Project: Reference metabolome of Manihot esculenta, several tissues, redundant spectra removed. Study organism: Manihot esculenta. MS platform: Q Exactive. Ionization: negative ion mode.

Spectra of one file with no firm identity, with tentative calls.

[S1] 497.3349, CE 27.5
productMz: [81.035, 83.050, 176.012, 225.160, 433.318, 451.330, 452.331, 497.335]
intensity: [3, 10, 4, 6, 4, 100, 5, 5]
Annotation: Best ion formula, uncertain: C25H45N4O6-. (p = 0.74).
Peak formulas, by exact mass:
- 497.335 = C25H45N4O6- (precursor)
- 451.330 = C24H43N4O4- (loss of CH2O2)
- 433.318 = C24H41N4O3- (loss of CH2O2 + H2O)
- 225.160 = C12H21N2O2-
- 83.050 = C5H7O-

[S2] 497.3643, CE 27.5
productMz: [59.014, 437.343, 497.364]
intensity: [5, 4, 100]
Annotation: Ion formula C32H49O4-; adduct and structure open. (p = 1.00).
Peak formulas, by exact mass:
- 497.364 = C32H49O4- (precursor)
- 437.343 = C30H45O2- (loss of C2H4O2)
- 59.014 = C2H3O2-

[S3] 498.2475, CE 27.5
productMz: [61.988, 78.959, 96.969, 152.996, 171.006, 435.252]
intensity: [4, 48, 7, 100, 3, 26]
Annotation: Best ion formula, uncertain: C21H41NO10P-. (p = 0.65).
Peak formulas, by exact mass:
- 152.996 = C3H6O5P-
- 96.969 = H2O4P-
- 78.959 = O3P-

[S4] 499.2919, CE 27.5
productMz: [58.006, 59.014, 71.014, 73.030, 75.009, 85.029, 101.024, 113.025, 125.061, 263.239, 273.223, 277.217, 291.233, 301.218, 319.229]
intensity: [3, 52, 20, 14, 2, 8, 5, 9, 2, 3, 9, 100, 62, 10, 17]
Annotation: Best ion formula, uncertain: C26H43O9-. (p = 0.54).
Peak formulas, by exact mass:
- 301.218 = C20H29O2-
- 291.233 = C19H31O2-
- 277.217 = C18H29O2-
- 273.223 = C19H29O-
- 113.025 = C5H5O3-
- 101.024 = C4H5O3-
- 85.029 = C4H5O2-
- 73.030 = C3H5O2-
- 71.014 = C3H3O2-
- 59.014 = C2H3O2-

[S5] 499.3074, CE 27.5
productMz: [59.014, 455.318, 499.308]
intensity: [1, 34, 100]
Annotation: Mass differences fit CO2 to 455.318. Ranked ion formulas (unconfirmed): C31H39N4O2- 0.08.

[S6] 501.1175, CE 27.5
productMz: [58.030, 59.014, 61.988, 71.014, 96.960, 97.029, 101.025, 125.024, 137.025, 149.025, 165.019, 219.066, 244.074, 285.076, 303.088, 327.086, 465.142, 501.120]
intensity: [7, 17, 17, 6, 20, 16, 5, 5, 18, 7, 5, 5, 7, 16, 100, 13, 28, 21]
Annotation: Best ion formula, uncertain: C22H26ClO11-. (p = 0.57).
Peak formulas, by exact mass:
- 501.120 = C22H26ClO11- (precursor)
- 303.088 = C16H15O6-
- 285.076 = C16H13O5-
- 219.066 = C12H11O4-
- 165.019 = C8H5O4-
- 149.025 = C8H5O3-
- 137.025 = C7H5O3-
- 125.024 = C6H5O3-
- 101.025 = C4H5O3-
- 97.029 = C5H5O2-
- 71.014 = C3H3O2-
- 59.014 = C2H3O2-

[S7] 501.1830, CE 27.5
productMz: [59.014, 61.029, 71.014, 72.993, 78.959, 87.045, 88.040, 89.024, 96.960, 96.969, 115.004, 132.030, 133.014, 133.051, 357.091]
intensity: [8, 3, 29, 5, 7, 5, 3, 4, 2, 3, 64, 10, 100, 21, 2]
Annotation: Fragments with one fitting formula: 133.051 C5H9O4-, 115.004 C4H3O4-, 87.045 C4H7O2-, 72.993 C2HO3-, 71.014 C3H3O2-, 59.014 C2H3O2-.

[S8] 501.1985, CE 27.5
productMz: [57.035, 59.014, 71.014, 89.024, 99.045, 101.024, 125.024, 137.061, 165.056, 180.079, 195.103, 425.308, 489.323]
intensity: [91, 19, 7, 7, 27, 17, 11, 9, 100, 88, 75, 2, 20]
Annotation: Ranked ion formulas (unconfirmed): C23H33O12- 0.66; C24H29N4O8- 0.19. If C23H33O12-: fragments: 195.103 C11H15O3-, 165.056 C9H9O3-, 137.061 C8H9O2-, 125.024 C6H5O3-, 101.024 C4H5O3-, 99.045 C5H7O2-, 89.024 C3H5O3-, 71.014 C3H3O2-, 59.014 C2H3O2-, 57.035 C3H5O-.

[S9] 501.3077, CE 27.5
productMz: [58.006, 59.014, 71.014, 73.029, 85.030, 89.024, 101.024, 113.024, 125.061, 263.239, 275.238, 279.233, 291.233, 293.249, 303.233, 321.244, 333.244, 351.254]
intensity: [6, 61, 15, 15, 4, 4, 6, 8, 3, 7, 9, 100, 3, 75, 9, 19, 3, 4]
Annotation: Likely formula C24H42O7 ([M+CH3COO]-, ion C26H45O9-). (p = 0.70).
Peak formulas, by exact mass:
- 351.254 = C21H35O4-
- 303.233 = C20H31O2-
- 293.249 = C19H33O2-
- 279.233 = C18H31O2-
- 275.238 = C19H31O-
- 263.239 = C18H31O-
- 113.024 = C5H5O3-
- 101.024 = C4H5O3-
- 85.030 = C4H5O2-
- 73.029 = C3H5O2-
- 71.014 = C3H3O2-
- 59.014 = C2H3O2-

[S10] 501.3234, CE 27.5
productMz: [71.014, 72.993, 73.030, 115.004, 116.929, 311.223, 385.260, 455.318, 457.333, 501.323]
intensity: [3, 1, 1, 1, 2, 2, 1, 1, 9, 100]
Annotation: Mass differences fit CO2 to 457.333. Fragments with one fitting formula: 115.004 C4H3O4-, 73.030 C3H5O2-, 72.993 C2HO3-, 71.014 C3H3O2-. Ranked ion formulas (unconfirmed): C30H45O6- 0.40.

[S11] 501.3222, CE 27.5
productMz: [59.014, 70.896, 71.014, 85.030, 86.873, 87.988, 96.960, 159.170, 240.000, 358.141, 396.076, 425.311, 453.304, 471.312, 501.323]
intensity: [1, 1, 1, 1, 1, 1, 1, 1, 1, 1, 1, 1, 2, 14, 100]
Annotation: Best ion formula, uncertain: C30H45O6-. (p = 0.87).
Peak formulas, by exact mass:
- 501.323 = C30H45O6- (precursor)
- 471.312 = C29H43O5- (loss of CH2O)
- 85.030 = C4H5O2-
- 71.014 = C3H3O2-
- 59.014 = C2H3O2-

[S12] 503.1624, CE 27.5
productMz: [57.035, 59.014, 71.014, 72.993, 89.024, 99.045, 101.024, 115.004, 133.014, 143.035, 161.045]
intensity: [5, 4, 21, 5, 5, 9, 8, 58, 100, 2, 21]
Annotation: Fragments with one fitting formula: 161.045 C6H9O5-, 115.004 C4H3O4-, 101.024 C4H5O3-, 99.045 C5H7O2-, 89.024 C3H5O3-, 71.014 C3H3O2-.

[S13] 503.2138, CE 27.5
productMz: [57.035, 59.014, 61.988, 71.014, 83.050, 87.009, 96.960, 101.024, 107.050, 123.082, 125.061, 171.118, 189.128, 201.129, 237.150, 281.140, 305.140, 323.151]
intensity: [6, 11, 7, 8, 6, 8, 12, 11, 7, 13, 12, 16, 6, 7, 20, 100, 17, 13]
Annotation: Likely CC(C=CC1(O)C2(C)COC1(C)CC(O)C2)=CC(=O)OC1OC(CO)C(O)C(O)C1O or a close isomer (C21H32O10, [M+CH3COO]-). (p = 0.76).
Peak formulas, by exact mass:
- 323.151 = C17H23O6-
- 305.140 = C17H21O5-
- 281.140 = C15H21O5-
- 237.150 = C14H21O3-
- 201.129 = C14H17O-
- 189.128 = C13H17O-
- 171.118 = C13H15-
- 125.061 = C7H9O2-
- 123.082 = C8H11O-
- 107.050 = C7H7O-
- 101.024 = C4H5O3-
- 87.009 = C3H3O3-
- 83.050 = C5H7O-
- 71.014 = C3H3O2-
- 59.014 = C2H3O2-
- 57.035 = C3H5O-
Ranked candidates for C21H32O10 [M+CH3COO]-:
- CC(C=CC1(O)C2(C)COC1(C)CC(O)C2)=CC(=O)OC1OC(CO)C(O)C(O)C1O (30%)
- dihydrophaseic acid 4-O-glucoside, CC(C=CC1(O)C2(C)COC1(C)CC(OC1OC(CO)C(O)C(O)C1O)C2)=CC(=O)O (12%)
- CC1C2(OC3OC(CO)C(O)C(O)C3O)CC34CC(=O)OC3(CC(O)C4C)C1(C)CO2 (3%)
- none of these (55%)

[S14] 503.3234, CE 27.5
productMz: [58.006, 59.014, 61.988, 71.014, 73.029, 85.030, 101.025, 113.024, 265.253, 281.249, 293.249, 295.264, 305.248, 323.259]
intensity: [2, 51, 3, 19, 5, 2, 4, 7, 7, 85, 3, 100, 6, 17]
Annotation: Best ion formula, uncertain: C26H47O9-. (p = 0.65).
Peak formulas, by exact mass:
- 323.259 = C20H35O3-
- 305.248 = C20H33O2-
- 295.264 = C19H35O2-
- 281.249 = C18H33O2-
- 265.253 = C18H33O-
- 113.024 = C5H5O3-
- 101.025 = C4H5O3-
- 73.029 = C3H5O2-
- 71.014 = C3H3O2-
- 59.014 = C2H3O2-

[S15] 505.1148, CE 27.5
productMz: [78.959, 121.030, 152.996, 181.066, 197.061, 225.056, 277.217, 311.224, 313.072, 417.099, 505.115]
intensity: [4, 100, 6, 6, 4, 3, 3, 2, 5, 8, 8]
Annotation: Best ion formula, uncertain: C27H21O10-. (p = 0.66).
Peak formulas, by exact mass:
- 505.115 = C27H21O10- (precursor)
- 313.072 = C17H13O6-
- 197.061 = C13H9O2-
- 181.066 = C13H9O-
- 121.030 = C7H5O2-

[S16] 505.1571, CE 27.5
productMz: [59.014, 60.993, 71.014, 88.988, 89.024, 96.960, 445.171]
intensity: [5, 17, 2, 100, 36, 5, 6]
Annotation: Ranked ion formulas (unconfirmed): C21H29O14- 0.67; C22H25N4O10- 0.21; C22H33O9S2- 0.09. If C21H29O14-: fragment formulas: 89.024 C3H5O3-, 88.988 C2HO4-, 60.993 CHO3-, 59.014 C2H3O2-.

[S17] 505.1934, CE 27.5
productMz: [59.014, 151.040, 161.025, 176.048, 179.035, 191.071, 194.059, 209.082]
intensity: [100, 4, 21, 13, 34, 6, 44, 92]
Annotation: Tentatively COc1cc(C=CCO)cc(OC)c1OC(CO)COC1OC(CO)C(O)C(O)C1O or a related isomer (C20H30O11, [M+CH3COO]-). (p = 0.60).
Peak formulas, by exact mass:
- 209.082 = C11H13O4-
- 194.059 = C10H10O4-•
- 191.071 = C11H11O3-
- 179.035 = C9H7O4-
- 176.048 = C10H8O3-•
- 161.025 = C9H5O3-
- 59.014 = C2H3O2-
Ranked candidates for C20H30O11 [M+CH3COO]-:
- COc1cc(C=CCO)cc(OC)c1OC(CO)COC1OC(CO)C(O)C(O)C1O (60%)
- none of these (40%)

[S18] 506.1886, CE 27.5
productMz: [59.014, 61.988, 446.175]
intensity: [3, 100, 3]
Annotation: Ranked ion formulas (unconfirmed): C21H32NO13- 0.75.

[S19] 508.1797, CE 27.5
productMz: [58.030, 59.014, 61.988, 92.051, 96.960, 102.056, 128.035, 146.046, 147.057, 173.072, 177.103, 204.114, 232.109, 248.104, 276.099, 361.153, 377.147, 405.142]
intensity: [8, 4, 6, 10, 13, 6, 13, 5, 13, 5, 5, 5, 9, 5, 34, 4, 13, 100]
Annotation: Reads as metal adduct ion. (p = 0.54)

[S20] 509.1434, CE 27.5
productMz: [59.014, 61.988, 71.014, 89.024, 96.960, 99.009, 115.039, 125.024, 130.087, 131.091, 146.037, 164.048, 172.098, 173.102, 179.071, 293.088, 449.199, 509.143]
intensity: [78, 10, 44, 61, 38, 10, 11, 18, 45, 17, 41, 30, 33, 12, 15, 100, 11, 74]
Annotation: Fragments with one fitting formula: 172.098 C8H14NO3-, 130.087 C6H12NO2-, 125.024 C6H5O3-, 115.039 C5H7O3-, 99.009 C4H3O3-, 89.024 C3H5O3-, 71.014 C3H3O2-, 59.014 C2H3O2-.

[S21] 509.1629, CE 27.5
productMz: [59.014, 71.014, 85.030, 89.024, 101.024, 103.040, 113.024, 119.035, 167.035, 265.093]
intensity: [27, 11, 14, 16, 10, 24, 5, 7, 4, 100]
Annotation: Fragments with one fitting formula: 119.035 C4H7O4-, 113.024 C5H5O3-, 103.040 C4H7O3-, 101.024 C4H5O3-, 89.024 C3H5O3-, 85.030 C4H5O2-, 71.014 C3H3O2-, 59.014 C2H3O2-. Ranked ion formulas (unconfirmed): C19H29N2O14- 0.44.

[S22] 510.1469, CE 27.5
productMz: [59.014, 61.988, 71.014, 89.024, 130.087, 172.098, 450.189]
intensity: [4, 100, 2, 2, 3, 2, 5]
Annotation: No annotation.

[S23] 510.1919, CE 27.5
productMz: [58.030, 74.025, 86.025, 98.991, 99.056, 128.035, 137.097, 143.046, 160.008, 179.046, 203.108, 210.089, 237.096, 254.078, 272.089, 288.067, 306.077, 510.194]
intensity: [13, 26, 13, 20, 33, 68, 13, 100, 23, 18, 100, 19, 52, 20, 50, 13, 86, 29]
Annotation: Fragments with one fitting formula: 143.046 C5H7N2O3-, 137.097 C9H13O-, 128.035 C5H6NO3-, 99.056 C4H7N2O-, 86.025 C3H4NO2-, 74.025 C2H4NO2-, 58.030 C2H4NO-. Ranked ion formulas (unconfirmed): C23H32N3O8S- 0.10.

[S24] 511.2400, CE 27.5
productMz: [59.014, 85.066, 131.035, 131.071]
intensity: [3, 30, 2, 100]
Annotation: Ranked ion formulas (unconfirmed): C22H39O13- 0.88; C23H35N4O9- 0.09. If C22H39O13-: assigned ions: 131.071 C6H11O3-, 85.066 C5H9O-.

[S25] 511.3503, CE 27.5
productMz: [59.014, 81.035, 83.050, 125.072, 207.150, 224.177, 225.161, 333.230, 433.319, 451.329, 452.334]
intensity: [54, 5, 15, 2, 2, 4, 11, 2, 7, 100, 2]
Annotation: Best ion formula, uncertain: C26H47N4O6-. Likely class: Lactams. (p = 0.85).
Peak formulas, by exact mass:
- 451.329 = C24H43N4O4- (loss of C2H4O2)
- 433.319 = C24H41N4O3- (loss of C2H6O3)
- 225.161 = C12H21N2O2-
- 83.050 = C5H7O-
- 81.035 = C5H5O-
- 59.014 = C2H3O2-
